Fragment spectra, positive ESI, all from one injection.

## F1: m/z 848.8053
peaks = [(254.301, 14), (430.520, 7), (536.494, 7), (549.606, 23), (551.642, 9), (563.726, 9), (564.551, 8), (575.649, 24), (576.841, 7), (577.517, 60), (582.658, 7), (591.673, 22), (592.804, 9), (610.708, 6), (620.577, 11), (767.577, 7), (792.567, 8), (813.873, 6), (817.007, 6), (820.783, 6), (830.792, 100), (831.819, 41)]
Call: Fragments: 830.792 C54H104NO4+, 577.517 C37H69O4+, 575.649 C41H83+. Ion formula probably C54H106NO5+. (p = 0.85). Eluted at 29.4 min.
Chance of each structure for C54H105NO5 [M+H]+: CCCCCCCCCCCCCCCCCCCC(=O)OCCCCCCC=CCCCC(=O)NC(CO)C(O)CCCCCCCCCCCCCCCCCCC, p=5%; CCCCCCCCCCCCCCCCCCCC(=O)OCCCCCCCCC=CCCCCCCCCCC(=O)NC(CO)C(O)CCCCCCCCCCC, p=4%; CCCCCCCCCCCCCCCCCCCC(=O)OCCCCCCCCCC=CCCCCCCCC(=O)NC(CO)C(O)CCCCCCCCCCCC, p=4%; CCCCCCCCCCCCCCCCCCCC(=O)OCCCCCCC=CCCCCCCCCCC(=O)NC(CO)C(O)CCCCCCCCCCCCC, p=4%; not listed, p=83%

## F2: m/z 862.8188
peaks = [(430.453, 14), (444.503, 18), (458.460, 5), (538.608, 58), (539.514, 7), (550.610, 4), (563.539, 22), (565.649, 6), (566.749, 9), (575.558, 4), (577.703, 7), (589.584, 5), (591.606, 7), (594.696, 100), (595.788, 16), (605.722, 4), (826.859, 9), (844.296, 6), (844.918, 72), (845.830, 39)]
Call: Fragments: 591.606 C40H79O2+, 563.539 C37H71O3+. Ion formula probably C55H108NO5+. Eluted at 29.5 min.

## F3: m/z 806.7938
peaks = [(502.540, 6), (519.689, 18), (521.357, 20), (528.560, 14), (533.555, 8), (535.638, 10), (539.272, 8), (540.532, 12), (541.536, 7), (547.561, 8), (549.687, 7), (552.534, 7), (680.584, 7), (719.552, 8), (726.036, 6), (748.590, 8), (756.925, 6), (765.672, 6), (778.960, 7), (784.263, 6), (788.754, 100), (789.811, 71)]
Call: Ion formula probably C52H104NO4+. This scan alone may not settle the call. Eluted at 29.5 min.

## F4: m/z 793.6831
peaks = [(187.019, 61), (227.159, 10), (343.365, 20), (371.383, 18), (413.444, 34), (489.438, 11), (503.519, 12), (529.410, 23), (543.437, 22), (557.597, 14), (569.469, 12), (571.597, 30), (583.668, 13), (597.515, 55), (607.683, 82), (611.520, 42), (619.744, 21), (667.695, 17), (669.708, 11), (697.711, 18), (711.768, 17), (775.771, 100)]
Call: Ion formula C56H89O2+; adduct and structure open. This scan alone may not settle the call. Eluted at 29.5 min.

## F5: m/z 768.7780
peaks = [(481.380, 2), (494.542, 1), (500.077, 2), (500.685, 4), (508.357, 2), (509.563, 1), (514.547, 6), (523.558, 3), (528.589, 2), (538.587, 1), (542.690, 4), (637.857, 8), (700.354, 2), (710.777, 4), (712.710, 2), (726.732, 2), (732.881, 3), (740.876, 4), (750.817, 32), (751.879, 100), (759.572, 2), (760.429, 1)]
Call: Ion formula probably C49H102NO4+. Another ion of the same compound would help confirm this. Eluted at 29.6 min.

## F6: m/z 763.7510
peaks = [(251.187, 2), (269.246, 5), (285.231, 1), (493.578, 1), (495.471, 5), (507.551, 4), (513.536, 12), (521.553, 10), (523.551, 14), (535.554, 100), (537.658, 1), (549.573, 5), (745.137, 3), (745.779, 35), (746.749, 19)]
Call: Ion formula probably C50H99O4+. This scan alone may not settle the call. Eluted at 29.6 min.

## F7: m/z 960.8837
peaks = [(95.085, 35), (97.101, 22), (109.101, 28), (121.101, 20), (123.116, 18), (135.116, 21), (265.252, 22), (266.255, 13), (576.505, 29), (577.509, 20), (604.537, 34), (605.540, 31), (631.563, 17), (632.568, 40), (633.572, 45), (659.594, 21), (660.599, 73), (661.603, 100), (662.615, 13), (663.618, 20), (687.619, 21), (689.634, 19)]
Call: Ion formula probably C61H116NO6+. What was isolated is the M+2 isotope of that ion. Eluted at 29.6 min.

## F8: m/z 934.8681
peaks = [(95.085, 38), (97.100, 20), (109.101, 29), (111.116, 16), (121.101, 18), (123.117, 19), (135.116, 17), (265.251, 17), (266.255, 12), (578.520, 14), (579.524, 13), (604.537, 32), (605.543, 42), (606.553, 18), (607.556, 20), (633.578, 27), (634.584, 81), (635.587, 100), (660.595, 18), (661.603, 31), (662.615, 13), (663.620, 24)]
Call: Ion formula probably C59H114NO6+. What was isolated is the M+2 isotope of that ion. Eluted at 29.7 min.

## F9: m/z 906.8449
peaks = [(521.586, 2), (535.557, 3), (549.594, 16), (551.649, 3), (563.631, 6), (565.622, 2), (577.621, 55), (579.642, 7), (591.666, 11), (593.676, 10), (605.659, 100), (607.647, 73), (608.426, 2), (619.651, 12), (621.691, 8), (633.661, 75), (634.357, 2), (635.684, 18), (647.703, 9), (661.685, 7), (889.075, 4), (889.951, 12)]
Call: C57H112NO6+; most likely C57H108O6 as [M+NH4]+. No structure assigned. Eluted at 29.7 min.

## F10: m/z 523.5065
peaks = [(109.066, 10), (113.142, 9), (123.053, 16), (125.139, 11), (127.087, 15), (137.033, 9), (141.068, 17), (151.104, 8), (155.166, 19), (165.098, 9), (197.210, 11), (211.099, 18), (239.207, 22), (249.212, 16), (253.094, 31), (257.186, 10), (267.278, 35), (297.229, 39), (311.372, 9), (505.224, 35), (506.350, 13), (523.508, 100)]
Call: Ion formula probably C34H67O3+. This scan alone may not settle the call. Much of the strong signal is not assigned to this ion. Eluted at 29.7 min.

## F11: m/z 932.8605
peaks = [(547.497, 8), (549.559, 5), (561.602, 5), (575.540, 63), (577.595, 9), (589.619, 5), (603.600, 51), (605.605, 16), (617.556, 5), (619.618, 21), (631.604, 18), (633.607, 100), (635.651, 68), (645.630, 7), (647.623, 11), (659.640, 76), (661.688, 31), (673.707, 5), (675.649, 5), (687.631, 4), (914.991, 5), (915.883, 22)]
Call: Ion formula probably C59H114NO6+. Eluted at 29.8 min.

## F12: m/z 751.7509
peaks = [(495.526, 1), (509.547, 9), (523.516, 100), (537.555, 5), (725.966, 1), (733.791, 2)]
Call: Ion formula probably C49H99O4+. This scan alone may not settle the call. Much of the strong signal is not assigned to this ion. Eluted at 29.8 min.

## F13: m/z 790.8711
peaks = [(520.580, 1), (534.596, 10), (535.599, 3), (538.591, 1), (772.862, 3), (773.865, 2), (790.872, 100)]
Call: Losses from the precursor: H2O to 772.862. [M+H]+ of C54H111NO; a weak lead is N,N-dioctadecyloctadecan-1-amine oxide, CCCCCCCCCCCCCCCCCC[N+]([O-])(CCCCCCCCCCCCCCCCCC)CCCCCCCCCCCCCCCCCC or something close to it. (p = 0.60). Eluted at 30.0 min.
Chance of each structure for C54H111NO [M+H]+: N,N-dioctadecyloctadecan-1-amine oxide, CCCCCCCCCCCCCCCCCC[N+]([O-])(CCCCCCCCCCCCCCCCCC)CCCCCCCCCCCCCCCCCC, p=60%; not listed, p=40%

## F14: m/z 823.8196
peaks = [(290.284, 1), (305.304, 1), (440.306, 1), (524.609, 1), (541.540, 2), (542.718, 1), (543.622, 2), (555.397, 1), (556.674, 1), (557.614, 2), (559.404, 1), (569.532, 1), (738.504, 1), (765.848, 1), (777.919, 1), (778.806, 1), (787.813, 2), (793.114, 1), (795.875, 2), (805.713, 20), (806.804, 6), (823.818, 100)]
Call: Ion formula probably C52H107N2O4+. This scan alone may not settle the call. Eluted at 30.0 min.

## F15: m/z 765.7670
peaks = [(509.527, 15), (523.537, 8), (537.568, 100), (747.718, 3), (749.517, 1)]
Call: Ion formula probably C50H101O4+. This scan alone may not settle the call. Much of the strong signal is not assigned to this ion. Eluted at 30.1 min.

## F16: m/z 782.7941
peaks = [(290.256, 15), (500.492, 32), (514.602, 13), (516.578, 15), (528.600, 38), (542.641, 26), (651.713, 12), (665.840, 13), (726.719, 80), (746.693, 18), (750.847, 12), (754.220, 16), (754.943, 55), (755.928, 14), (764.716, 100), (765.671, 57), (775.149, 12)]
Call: Ion formula probably C50H104NO4+. Another ion of the same compound would help confirm this. Eluted at 30.1 min.

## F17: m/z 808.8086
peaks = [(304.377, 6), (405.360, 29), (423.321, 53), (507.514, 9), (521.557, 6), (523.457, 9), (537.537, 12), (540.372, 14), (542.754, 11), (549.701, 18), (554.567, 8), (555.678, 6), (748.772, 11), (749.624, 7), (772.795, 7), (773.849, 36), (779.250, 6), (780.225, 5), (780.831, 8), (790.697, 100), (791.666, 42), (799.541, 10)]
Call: Ion formula probably C52H106NO4+. This scan alone may not settle the call. Eluted at 30.1 min.

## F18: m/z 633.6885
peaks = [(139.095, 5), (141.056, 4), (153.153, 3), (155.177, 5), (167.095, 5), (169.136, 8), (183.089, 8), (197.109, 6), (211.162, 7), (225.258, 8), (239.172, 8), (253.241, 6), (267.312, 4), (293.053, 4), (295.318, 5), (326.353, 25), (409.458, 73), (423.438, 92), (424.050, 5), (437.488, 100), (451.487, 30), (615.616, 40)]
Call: Ion formula probably C44H89O+. This scan alone may not settle the call. Much of the strong signal is not assigned to this ion. Eluted at 30.2 min.

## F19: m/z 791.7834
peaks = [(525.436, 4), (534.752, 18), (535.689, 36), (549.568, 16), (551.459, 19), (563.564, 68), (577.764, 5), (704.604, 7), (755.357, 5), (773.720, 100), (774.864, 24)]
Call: Ion formula probably C52H103O4+. Another ion of the same compound would help confirm this. Eluted at 30.3 min.

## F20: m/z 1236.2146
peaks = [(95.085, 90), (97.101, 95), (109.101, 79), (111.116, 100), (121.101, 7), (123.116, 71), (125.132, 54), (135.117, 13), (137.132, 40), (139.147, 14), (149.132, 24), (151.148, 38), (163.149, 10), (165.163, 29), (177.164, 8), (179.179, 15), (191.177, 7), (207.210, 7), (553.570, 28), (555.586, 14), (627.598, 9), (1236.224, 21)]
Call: Low-mass fragments fit 151.148 C11H19+, 137.132 C10H17+, 125.132 C9H17+, 123.116 C9H15+, 111.116 C8H15+, 109.101 C8H13+, 97.101 C7H13+, 95.085 C7H11+. No formula scored well. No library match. Eluted at 30.3 min.

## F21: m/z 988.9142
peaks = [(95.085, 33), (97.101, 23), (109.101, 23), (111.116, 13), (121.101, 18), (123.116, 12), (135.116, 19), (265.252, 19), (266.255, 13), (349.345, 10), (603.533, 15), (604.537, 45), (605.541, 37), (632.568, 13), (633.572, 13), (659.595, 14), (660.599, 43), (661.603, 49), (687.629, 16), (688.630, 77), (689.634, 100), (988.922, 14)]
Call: Ion formula C63H120NO6+; adduct and structure open. What was isolated is the M+2 isotope of that ion. Eluted at 30.3 min.

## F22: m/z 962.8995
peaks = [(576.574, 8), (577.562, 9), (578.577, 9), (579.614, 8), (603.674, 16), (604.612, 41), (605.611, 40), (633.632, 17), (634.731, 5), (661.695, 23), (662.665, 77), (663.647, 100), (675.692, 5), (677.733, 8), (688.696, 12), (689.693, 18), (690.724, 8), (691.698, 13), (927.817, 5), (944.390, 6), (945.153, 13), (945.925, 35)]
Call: Ion formula probably C61H118NO6+. What was isolated is the M+2 isotope of that ion. Eluted at 30.5 min.

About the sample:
Source given for the study: soil microbial community
Mass spectrometer: LTQ Orbitrap Velos Pro
Treatment: dry soil, no rewetting
Method: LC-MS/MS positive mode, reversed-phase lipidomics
Time: 0 min after wet-up
Material: arid grassland soil
Study: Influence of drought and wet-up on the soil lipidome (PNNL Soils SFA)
Keywords: soil lipidomics, drought, wet-up
Accession: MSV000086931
